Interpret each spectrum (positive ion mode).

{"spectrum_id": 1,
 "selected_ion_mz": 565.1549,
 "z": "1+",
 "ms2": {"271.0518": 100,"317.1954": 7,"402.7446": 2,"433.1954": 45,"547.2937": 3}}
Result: Candidate ion formulas, none certain: C18H35N2O14P2+ (score 0.11, explains 74%). Elutes at 3233 s. Collision energy 35.

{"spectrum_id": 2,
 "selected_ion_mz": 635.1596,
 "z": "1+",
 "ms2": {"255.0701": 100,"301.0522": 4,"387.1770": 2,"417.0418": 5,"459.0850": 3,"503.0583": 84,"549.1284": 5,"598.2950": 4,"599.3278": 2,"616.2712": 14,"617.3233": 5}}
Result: Likely formula C29H30O16 ([M+H]+, ion C29H31O16+). This scan alone may not settle the call. Confidence 0.87. Elutes at 3210 s. Collision energy 35.
Peaks: 255.0701: C8H15O9+

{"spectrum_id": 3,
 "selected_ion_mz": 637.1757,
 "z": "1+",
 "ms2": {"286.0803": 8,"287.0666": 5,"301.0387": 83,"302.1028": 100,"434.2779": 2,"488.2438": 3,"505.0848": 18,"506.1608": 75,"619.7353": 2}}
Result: Tentative composition C29H33O16+. This scan alone may not settle the call. Elutes at 3189 s. Collision energy 35.

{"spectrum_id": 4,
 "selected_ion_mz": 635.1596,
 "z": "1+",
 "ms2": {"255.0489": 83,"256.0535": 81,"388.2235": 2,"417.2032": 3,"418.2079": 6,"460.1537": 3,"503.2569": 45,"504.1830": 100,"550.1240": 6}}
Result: Ion formula C29H31O16+; adduct and structure open. This scan alone may not settle the call. Elutes at 3214 s. Collision energy 35.

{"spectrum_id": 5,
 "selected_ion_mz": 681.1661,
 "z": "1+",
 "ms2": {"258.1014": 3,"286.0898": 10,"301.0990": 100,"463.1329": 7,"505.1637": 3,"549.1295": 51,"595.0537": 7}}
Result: Tentative composition C30H33O18+. This scan alone may not settle the call. Elutes at 3204 s. Collision energy 35.

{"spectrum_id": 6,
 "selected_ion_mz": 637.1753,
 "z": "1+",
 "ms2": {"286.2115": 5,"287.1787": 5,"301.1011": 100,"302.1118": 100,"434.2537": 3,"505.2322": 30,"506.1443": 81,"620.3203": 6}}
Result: Tentative composition C29H33O16+. This scan alone may not settle the call. Elutes at 3187 s. Collision energy 35.

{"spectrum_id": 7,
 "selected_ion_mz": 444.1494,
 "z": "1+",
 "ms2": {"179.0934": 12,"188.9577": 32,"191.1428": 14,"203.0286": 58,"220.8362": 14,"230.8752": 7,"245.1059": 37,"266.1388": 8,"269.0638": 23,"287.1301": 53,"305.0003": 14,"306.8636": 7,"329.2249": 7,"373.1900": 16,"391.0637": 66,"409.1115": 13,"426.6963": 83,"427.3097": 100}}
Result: Ion formula C19H26NO11+; adduct and structure open. This scan alone may not settle the call. Much of the strong signal is not assigned to this ion. Elutes at 3190 s. Collision energy 35.

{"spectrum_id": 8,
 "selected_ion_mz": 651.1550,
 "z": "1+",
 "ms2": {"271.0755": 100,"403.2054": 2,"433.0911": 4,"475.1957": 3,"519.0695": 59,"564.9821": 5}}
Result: Ion formula C29H31O17+; adduct and structure open. This scan alone may not settle the call. Confidence 0.98. Elutes at 3221 s. Collision energy 35.
Peaks: 271.0755: C19H11O2+

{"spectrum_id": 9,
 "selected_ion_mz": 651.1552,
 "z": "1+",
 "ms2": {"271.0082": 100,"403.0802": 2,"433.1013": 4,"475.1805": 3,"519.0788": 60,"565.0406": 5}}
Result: Ion formula C29H31O17+; adduct and structure open. This scan alone may not settle the call. Confidence 0.97. Elutes at 3223 s. Collision energy 35.
Peaks: 271.0082: C10H7O9+; 519.0788: C23H19O14+

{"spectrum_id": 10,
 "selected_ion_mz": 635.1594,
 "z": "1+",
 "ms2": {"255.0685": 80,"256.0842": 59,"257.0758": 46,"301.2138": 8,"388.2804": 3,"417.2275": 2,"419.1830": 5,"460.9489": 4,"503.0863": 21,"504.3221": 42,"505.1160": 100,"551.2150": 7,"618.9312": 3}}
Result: Ion formula C29H31O16+; adduct and structure open. This scan alone may not settle the call. Elutes at 3216 s. Collision energy 35.

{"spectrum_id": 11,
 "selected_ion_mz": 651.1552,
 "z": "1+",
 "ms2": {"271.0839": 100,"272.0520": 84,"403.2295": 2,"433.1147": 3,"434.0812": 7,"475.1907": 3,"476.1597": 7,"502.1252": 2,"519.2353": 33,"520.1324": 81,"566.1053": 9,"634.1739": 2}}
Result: Ion formula C29H31O17+; adduct and structure open. This scan alone may not settle the call. Elutes at 3223 s. Collision energy 35.

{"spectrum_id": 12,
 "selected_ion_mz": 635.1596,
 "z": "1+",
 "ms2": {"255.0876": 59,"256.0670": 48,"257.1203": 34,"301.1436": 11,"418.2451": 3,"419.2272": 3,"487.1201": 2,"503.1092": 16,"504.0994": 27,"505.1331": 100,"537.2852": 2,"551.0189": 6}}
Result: Ion formula C29H31O16+; adduct and structure open. This scan alone may not settle the call. Elutes at 3214 s. Collision energy 35.

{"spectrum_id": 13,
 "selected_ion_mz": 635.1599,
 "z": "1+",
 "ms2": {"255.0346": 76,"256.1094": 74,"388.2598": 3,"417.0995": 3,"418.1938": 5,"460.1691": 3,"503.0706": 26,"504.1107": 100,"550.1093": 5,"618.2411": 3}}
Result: Likely formula C29H30O16 ([M+H]+, ion C29H31O16+). This scan alone may not settle the call. Confidence 0.74. Elutes at 3212 s. Collision energy 35.
Peaks: 255.0346: C7H11O10+; 256.1094: C16H16O3+•; 504.1107: C20H24O15+•

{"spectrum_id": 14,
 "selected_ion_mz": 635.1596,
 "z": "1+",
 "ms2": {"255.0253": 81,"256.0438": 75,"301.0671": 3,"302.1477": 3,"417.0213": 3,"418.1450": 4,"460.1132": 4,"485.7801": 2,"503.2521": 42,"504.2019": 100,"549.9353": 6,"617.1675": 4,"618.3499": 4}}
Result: Ion formula C29H31O16+; adduct and structure open. This scan alone may not settle the call. Much of the strong signal is not assigned to this ion. Elutes at 3211 s. Collision energy 35.

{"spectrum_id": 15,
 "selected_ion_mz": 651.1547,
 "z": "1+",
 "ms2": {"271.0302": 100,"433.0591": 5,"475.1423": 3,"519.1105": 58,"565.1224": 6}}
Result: Ion formula C29H31O17+; adduct and structure open. This scan alone may not settle the call. Confidence 0.98. Elutes at 3186 s. Collision energy 35.
Peaks: 271.0302: C7H11O11+

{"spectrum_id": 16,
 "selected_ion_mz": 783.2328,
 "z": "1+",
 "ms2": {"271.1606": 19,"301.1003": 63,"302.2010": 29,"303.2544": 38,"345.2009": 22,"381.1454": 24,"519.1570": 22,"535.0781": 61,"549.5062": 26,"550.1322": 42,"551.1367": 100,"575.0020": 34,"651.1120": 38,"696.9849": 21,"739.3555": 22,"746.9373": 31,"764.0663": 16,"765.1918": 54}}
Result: Tentative composition C35H43O20+. Elutes at 3191 s. Collision energy 35.

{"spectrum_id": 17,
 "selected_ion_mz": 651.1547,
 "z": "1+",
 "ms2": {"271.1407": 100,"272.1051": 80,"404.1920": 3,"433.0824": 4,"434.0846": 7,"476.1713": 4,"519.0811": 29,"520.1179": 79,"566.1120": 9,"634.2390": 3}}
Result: Ion formula C29H31O17+; adduct and structure open. This scan alone may not settle the call. Elutes at 3186 s. Collision energy 35.

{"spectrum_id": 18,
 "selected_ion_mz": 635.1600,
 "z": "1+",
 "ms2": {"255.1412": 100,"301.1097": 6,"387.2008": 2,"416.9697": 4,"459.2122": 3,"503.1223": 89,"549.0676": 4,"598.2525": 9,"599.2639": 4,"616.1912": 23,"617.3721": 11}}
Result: Ion formula C29H31O16+; adduct and structure open. This scan alone may not settle the call. Much of the strong signal is not assigned to this ion. Elutes at 3208 s. Collision energy 35.

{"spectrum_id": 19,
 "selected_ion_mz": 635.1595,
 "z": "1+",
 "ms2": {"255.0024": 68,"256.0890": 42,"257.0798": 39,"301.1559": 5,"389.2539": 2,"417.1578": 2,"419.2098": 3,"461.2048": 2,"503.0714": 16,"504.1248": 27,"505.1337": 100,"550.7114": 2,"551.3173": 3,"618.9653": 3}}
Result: Likely formula C29H30O16 ([M+H]+, ion C29H31O16+). This scan alone may not settle the call. Confidence 0.87. Elutes at 3219 s. Collision energy 35.
Peaks: 256.0890: C19H12O+•; 257.0798: C15H13O4+; 504.1248: C24H24O12+•; 505.1337: C24H25O12+

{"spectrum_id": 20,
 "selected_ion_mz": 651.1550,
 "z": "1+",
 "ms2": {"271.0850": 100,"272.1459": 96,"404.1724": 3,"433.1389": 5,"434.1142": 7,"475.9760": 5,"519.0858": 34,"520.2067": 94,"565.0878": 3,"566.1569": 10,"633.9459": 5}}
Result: Ion formula C29H31O17+; adduct and structure open. This scan alone may not settle the call. Much of the strong signal is not assigned to this ion. Elutes at 3221 s. Collision energy 35.

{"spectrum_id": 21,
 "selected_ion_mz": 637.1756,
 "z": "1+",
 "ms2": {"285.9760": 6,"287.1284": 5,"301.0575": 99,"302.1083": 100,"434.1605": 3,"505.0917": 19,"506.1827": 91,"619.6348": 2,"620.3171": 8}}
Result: Tentative composition C29H33O16+. This scan alone may not settle the call. Elutes at 3192 s. Collision energy 35.

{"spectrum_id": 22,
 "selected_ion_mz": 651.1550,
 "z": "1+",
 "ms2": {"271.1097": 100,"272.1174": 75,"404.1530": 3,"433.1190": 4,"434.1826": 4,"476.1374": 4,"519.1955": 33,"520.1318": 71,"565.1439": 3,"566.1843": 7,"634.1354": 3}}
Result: Ion formula C29H31O17+; adduct and structure open. This scan alone may not settle the call. Elutes at 3189 s. Collision energy 35.

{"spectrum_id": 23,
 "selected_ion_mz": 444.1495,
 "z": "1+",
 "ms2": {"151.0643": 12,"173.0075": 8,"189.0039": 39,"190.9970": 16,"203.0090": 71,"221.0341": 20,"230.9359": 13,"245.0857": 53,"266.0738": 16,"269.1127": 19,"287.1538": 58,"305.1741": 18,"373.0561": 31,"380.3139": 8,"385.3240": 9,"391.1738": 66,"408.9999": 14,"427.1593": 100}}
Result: Ion formula C19H26NO11+; adduct and structure open. This scan alone may not settle the call. Much of the strong signal is not assigned to this ion. Elutes at 3195 s. Collision energy 35.

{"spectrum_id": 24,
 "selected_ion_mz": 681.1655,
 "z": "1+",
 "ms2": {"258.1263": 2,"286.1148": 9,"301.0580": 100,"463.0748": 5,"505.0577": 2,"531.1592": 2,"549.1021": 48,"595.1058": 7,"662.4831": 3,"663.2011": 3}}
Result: Ion formula C30H33O18+; adduct and structure open. This scan alone may not settle the call. Elutes at 3209 s. Collision energy 35.

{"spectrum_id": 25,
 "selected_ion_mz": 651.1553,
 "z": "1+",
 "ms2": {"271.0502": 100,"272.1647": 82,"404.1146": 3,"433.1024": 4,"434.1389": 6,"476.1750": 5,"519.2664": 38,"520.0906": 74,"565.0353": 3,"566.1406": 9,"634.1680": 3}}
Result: Ion formula C29H31O17+; adduct and structure open. This scan alone may not settle the call. Much of the strong signal is not assigned to this ion. Elutes at 3219 s. Collision energy 35.

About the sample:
Listed for the study as a whole: Petroselinum crispum, blank sample
Acquired on: LTQ-FT (Thermo Fisher Scientific)
This injection: treatment: greenhouse grown, 34S labeled; cultivar: Paramount; organism: Petroselinum crispum; tissue: shoot
Dataset: LC-MS analysis of parsley
Repository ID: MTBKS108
